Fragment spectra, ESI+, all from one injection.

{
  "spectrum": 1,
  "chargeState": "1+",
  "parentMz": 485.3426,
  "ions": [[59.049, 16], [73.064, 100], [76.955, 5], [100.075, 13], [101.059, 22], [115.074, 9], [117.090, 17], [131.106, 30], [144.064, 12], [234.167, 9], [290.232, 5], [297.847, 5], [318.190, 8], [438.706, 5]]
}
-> By mass alone: 131.106 C7H15O2+, 101.059 C5H9O2+, 73.064 C4H9O+, 59.049 C3H7O+. Elutes at 11.0 min.

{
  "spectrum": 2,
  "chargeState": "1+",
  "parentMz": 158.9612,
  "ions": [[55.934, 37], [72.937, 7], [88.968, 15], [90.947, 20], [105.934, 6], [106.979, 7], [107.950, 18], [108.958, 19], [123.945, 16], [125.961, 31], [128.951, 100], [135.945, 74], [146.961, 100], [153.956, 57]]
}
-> Reads as inorganic or metal-containing ion. Elutes at 11.0 min.

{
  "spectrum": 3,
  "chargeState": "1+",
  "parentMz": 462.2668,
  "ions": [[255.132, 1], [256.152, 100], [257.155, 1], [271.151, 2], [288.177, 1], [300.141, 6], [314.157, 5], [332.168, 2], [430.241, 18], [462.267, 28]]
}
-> Tentative composition C20H41NNaO9+. Another ion of the same compound would help confirm this. Elutes at 11.1 min.
Fragment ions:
256.152 = C11H23NNaO4+
300.141 = C12H23NNaO6+
314.157 = C13H25NNaO6+
430.241 = C19H37NNaO8+ (CH4O lost)
462.267 = C20H41NNaO9+ precursor

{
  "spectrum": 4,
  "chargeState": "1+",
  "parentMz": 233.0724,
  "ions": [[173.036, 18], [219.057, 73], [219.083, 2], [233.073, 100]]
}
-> [M+H]+ of C13H13O2P, probably [methoxy(phenyl)phosphoryl]benzene, COP(=O)(c1ccccc1)c1ccccc1. Elutes at 11.1 min.
Fragment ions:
219.057 = C12H12O2P+ (CH2 lost)
233.073 = C13H14O2P+ precursor
Candidates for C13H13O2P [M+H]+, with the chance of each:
[methoxy(phenyl)phosphoryl]benzene, COP(=O)(c1ccccc1)c1ccccc1 (71%)
none of these (29%)

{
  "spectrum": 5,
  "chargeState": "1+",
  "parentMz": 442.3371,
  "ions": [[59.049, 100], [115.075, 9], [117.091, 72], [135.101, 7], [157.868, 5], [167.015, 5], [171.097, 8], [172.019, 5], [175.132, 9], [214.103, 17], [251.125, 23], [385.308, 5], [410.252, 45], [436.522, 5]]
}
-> [M+NH4]+ of C21H44O8, probably PPG (7), CC(O)COC(C)COC(C)COC(C)COC(C)COC(C)COC(C)CO. Likely class: Organooxygen compounds. Elutes at 11.4 min.
Fragment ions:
59.049 = C3H7O+
115.075 = C6H11O2+
117.091 = C6H13O2+
135.101 = C6H15O3+
175.132 = C9H19O3+
Candidates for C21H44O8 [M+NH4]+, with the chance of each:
PPG (7), CC(O)COC(C)COC(C)COC(C)COC(C)COC(C)COC(C)CO (81%)
none of these (19%)

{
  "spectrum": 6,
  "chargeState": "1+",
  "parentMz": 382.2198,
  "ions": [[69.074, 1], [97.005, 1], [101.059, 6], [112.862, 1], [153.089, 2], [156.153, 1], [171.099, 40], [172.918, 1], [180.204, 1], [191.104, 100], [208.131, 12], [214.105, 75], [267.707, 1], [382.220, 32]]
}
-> By mass alone: 101.059 C5H9O2+. Ranked ion formulas (unconfirmed): C18H33NNaO6+, score 0.22. Elutes at 11.4 min.

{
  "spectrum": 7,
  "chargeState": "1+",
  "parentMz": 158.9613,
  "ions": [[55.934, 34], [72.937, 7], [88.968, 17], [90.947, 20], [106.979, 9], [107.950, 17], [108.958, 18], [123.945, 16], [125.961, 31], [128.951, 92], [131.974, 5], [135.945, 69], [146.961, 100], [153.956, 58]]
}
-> Reads as inorganic or metal-containing ion. Elutes at 11.5 min.

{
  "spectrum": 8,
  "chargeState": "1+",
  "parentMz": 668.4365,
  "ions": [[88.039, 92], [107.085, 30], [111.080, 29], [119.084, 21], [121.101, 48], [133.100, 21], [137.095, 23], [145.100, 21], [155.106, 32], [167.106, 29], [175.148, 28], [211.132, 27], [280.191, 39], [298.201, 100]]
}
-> Tentative composition C36H62NO10+. Elutes at 11.5 min.
Fragment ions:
88.039 = C3H6NO2+
107.085 = C8H11+
111.080 = C7H11O+
119.084 = C9H11+
121.101 = C9H13+
133.100 = C10H13+
137.095 = C9H13O+
145.100 = C11H13+
155.106 = C9H15O2+
167.106 = C10H15O2+
175.148 = C13H19+
211.132 = C12H19O3+
280.191 = C16H26NO3+
298.201 = C16H28NO4+

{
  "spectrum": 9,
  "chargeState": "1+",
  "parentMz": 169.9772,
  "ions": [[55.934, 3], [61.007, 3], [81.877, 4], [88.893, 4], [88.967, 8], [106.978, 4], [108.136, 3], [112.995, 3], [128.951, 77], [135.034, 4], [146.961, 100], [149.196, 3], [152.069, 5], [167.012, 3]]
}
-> Reads as inorganic or metal-containing ion. Elutes at 11.5 min.

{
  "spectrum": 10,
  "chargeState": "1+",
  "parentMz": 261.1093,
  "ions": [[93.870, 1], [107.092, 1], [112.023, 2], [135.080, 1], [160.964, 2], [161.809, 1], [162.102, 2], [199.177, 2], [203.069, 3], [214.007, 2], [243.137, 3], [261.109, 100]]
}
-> Tentative composition C13H18NaO4+. This scan alone may not settle the call. Elutes at 11.6 min.

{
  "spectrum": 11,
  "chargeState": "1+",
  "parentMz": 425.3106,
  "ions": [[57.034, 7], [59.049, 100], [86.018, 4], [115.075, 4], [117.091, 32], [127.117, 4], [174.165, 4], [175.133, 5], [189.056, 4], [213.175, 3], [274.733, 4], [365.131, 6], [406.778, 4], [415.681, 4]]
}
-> [M+H]+ of C21H44O8, probably PPG (7), CC(O)COC(C)COC(C)COC(C)COC(C)COC(C)COC(C)CO. This scan alone may not settle the call. Elutes at 11.6 min.
Fragment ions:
57.034 = C3H5O+
59.049 = C3H7O+
117.091 = C6H13O2+
175.133 = C9H19O3+
Candidates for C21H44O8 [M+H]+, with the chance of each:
PPG (7), CC(O)COC(C)COC(C)COC(C)COC(C)COC(C)COC(C)CO (77%)
none of these (23%)

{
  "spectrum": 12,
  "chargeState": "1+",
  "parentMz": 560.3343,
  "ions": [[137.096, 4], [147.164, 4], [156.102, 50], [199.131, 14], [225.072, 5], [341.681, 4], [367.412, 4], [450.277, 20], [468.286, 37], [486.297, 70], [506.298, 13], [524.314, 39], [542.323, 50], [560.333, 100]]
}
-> Neutral losses: H2O to 542.323, 2 H2O to 524.314. Ranked ion formulas (unconfirmed): C28H51NO8P+, score 0.89; C33H47NNaO5+, score 0.11. If right, neutral C28H50NO8P, [M+H]+. Assuming C28H51NO8P+: fragment formulas: 542.323 C28H49NO7P+, 524.314 C28H47NO6P+, 486.297 C25H45NO6P+, 468.286 C25H43NO5P+, 450.277 C25H41NO4P+, 156.102 C8H14NO2+, 137.096 C9H13O+. Elutes at 11.6 min.

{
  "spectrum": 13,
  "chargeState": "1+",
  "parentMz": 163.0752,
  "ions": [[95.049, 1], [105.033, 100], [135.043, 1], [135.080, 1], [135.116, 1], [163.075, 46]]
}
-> Likely formula C10H10O2 ([M+H]+, ion C10H11O2+). Elutes at 11.7 min.
Fragment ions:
105.033 = C7H5O+ (C3H6O lost)
163.075 = C10H11O2+ precursor
Candidates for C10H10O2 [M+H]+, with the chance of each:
Benzoylacetone, CC(=O)CC(=O)c1ccccc1 (30%)
Allyl benzoate, C=CCOC(=O)c1ccccc1 (18%)
1-(7-methoxycyclohepta-1,3,4,6-tetraen-1-yl)ethanone, COC1=CC=C=CC=C1C(C)=O (12%)
none of these (40%)

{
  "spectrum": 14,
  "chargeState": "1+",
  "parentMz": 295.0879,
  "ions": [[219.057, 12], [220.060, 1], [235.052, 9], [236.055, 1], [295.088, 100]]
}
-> Tentatively O=P(Oc1ccccc1)(c1ccccc1)c1ccccc1 (C18H15O2P, [M+H]+). Likely class: Benzene and substituted derivatives. Elutes at 11.8 min.
Fragment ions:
219.057 = C12H12O2P+ (C6H4 lost)
295.088 = C18H16O2P+ precursor
Candidates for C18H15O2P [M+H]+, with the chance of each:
O=P(Oc1ccccc1)(c1ccccc1)c1ccccc1 (54%)
none of these (46%)

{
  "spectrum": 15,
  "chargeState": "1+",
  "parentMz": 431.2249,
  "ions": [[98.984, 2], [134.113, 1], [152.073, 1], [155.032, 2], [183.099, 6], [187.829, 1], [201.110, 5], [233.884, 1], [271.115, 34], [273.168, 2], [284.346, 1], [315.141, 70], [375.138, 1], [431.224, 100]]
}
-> Likely formula C19H36O9 ([M+Na]+, ion C19H36NaO9+). Elutes at 12.0 min.
Fragment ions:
183.099 = C8H16NaO3+
271.115 = C11H20NaO6+
315.141 = C13H24NaO7+
431.224 = C19H36NaO9+ precursor

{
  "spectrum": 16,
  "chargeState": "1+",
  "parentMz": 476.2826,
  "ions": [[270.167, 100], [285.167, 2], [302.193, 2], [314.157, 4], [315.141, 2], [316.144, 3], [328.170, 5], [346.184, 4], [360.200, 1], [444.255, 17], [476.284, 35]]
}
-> Neutral losses: CH4O to 444.255. Ranked ion formulas (unconfirmed): C21H43NNaO9+, score 0.59. If right, neutral C21H43NO9, [M+Na]+. Assuming C21H43NNaO9+: main product ions: 444.255 C20H39NNaO8+, 270.167 C12H25NNaO4+. Elutes at 12.1 min.

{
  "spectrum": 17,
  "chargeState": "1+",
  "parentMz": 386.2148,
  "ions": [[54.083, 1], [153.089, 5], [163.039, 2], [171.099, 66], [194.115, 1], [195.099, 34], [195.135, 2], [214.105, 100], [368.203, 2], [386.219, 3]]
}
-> Ranked ion formulas (unconfirmed): C17H33NNaO7+, score 0.69. If right, neutral C17H33NO7, [M+Na]+. Assuming C17H33NNaO7+: assigned ions: 214.105 C8H17NNaO4+, 195.099 C9H16NaO3+, 171.099 C7H16NaO3+, 153.089 C7H14NaO2+. Elutes at 12.2 min.

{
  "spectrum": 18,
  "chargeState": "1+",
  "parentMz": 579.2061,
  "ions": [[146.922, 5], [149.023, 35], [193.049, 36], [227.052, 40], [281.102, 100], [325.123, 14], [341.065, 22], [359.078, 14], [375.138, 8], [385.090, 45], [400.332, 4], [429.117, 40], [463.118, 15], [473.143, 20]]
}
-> Tentative composition C26H36NaO13+. This scan alone may not settle the call. Elutes at 12.2 min.
Fragment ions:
149.023 = C8H5O3+
193.049 = C10H9O4+
227.052 = C8H12NaO6+
281.102 = C14H17O6+
359.078 = C9H20NaO13+
473.143 = C24H25O10+

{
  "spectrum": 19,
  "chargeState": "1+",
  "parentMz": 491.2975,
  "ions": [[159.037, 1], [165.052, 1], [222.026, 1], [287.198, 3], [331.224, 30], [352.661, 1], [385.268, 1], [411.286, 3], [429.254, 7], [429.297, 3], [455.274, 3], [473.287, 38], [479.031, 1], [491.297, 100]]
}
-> Tentative composition C26H44NaO7+. Elutes at 12.2 min.
Fragment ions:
287.198 = C17H28NaO2+
331.224 = C19H32NaO3+
411.286 = C25H40NaO3+ (CH4O4 lost)
429.297 = C25H42NaO4+ (CH2O3 lost)
473.287 = C26H42NaO6+ (H2O lost)
491.297 = C26H44NaO7+ precursor

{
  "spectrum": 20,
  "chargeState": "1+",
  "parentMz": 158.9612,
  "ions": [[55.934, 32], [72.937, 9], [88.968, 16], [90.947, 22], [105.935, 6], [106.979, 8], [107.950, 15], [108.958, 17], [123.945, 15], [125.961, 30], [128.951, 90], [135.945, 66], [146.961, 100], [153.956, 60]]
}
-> Reads as inorganic or metal-containing ion. Elutes at 12.3 min.

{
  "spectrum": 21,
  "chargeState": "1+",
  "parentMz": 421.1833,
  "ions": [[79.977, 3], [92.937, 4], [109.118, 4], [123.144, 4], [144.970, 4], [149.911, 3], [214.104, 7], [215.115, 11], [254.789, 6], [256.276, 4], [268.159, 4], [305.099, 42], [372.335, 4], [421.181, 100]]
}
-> Tentative composition C20H30NaO8+. This scan alone may not settle the call. Elutes at 12.3 min.
Fragment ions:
305.099 = C14H18NaO6+
421.181 = C20H30NaO8+ precursor

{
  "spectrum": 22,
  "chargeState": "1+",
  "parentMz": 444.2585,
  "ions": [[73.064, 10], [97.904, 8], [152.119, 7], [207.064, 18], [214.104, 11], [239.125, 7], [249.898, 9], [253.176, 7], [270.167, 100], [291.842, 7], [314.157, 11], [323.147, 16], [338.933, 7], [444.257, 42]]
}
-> The ion is C22H38NO8+. This scan alone may not settle the call. Elutes at 12.4 min.

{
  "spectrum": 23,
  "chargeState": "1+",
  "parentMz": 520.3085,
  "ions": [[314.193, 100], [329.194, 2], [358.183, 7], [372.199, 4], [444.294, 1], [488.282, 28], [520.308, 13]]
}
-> Neutral losses: CH4O to 488.282. Ranked ion formulas (unconfirmed): C29H46NO5S+, score 0.89. If right, neutral C29H45NO5S, [M+H]+. Assuming C29H46NO5S+: fragment formulas: 488.282 C28H42NO4S+, 372.199 C22H30NO2S+, 358.183 C21H28NO2S+, 314.193 C20H28NS+. Elutes at 12.5 min.

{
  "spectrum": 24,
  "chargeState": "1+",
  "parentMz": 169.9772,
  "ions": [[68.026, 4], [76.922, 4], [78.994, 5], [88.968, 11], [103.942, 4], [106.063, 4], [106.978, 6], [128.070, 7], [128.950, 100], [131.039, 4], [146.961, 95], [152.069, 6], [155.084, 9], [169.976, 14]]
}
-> Reads as inorganic or metal-containing ion. Elutes at 12.6 min.

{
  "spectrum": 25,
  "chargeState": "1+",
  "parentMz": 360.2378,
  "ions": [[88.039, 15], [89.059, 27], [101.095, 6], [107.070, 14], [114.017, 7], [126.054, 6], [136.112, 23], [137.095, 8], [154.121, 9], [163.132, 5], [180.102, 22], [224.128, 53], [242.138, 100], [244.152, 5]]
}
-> Likely formula C18H33NO6 ([M+H]+, ion C18H34NO6+). Elutes at 12.6 min.
Fragment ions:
88.039 = C3H6NO2+
89.059 = C4H9O2+
101.095 = C6H13O+
107.070 = C4H11O3+
136.112 = C9H14N+
163.132 = C8H19O3+
180.102 = C10H14NO2+
242.138 = C12H20NO4+
Candidates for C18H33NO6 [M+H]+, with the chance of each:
CCCCOCCOCCOC(=O)NCC1(CC(=O)O)CCCCC1 (in silico) (11%)
none of these (89%)

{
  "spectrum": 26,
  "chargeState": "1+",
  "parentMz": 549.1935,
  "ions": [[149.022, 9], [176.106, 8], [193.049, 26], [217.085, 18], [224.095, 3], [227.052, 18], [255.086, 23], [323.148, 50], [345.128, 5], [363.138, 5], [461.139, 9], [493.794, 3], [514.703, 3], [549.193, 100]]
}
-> Likely formula C25H34O12 ([M+Na]+, ion C25H34NaO12+). Elutes at 12.6 min.
Fragment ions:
149.022 = C8H5O3+
193.049 = C10H9O4+
217.085 = C13H13O3+
227.052 = C8H12NaO6+
255.086 = C12H15O6+
323.148 = C17H23O6+
549.193 = C25H34NaO12+ precursor

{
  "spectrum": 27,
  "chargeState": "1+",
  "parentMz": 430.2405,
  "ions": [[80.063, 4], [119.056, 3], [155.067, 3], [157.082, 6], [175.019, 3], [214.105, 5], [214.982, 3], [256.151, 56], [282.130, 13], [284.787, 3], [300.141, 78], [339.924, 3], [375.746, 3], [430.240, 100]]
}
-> Ranked ion formulas (unconfirmed): C19H37NNaO8+, score 0.53. If right, neutral C19H37NO8, [M+Na]+. Assuming C19H37NNaO8+: main product ions: 300.141 C12H23NNaO6+, 282.130 C12H21NNaO5+, 256.151 C11H23NNaO4+, 214.105 C8H17NNaO4+, 157.082 C6H14NaO3+. Elutes at 12.7 min.

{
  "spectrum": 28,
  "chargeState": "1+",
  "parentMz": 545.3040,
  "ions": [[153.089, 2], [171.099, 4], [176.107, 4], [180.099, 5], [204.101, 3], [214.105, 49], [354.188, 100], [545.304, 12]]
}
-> Ranked ion formulas (unconfirmed): C24H46N2NaO10+, score 0.54. If right, neutral C24H46N2O10, [M+Na]+. Assuming C24H46N2NaO10+: main product ions: 354.188 C16H29NNaO6+, 214.105 C8H17NNaO4+, 180.099 C8H15NNaO2+. Elutes at 12.8 min.

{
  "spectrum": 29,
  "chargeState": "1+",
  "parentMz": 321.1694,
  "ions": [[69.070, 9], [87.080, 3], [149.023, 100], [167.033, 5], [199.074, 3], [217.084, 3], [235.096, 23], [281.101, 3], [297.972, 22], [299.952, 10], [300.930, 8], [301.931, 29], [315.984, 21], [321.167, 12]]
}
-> Likely formula C18H24O5 ([M+H]+, ion C18H25O5+). This scan alone may not settle the call. Elutes at 12.8 min.
Fragment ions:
69.070 = C5H9+
149.023 = C8H5O3+
167.033 = C8H7O4+
235.096 = C13H15O4+ (C5H10O lost)
321.167 = C18H25O5+ precursor

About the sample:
Instrument: Q Exactive
Study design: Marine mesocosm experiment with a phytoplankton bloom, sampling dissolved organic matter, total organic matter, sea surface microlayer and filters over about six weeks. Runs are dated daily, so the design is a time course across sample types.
Sample: run type: blank
Data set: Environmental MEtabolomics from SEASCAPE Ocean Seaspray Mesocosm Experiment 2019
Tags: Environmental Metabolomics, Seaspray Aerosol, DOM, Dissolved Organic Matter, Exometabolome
